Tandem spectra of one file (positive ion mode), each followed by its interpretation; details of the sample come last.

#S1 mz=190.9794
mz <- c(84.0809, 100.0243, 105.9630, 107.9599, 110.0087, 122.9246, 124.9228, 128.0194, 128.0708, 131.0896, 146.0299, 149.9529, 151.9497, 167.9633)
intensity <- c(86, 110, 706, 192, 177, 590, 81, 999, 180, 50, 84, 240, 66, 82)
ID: No confident match or formula. Retention time: 0.2 min.

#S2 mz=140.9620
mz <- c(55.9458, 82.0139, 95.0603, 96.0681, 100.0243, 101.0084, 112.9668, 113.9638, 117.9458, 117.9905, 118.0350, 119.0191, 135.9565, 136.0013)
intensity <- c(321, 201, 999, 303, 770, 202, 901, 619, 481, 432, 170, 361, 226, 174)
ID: Probably not a sample metabolite as such: iron adduct ion, FeC2H3N3O+. Confidence 0.97. Retention time: 0.2 min.

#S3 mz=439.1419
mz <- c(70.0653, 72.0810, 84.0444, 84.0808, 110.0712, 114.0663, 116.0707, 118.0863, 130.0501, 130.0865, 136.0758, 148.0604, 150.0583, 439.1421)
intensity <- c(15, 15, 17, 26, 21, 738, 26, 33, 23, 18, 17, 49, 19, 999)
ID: Ion formula C15H28NaO13+; adduct and structure open. This ion alone may not settle the call. Retention time: 0.3 min.
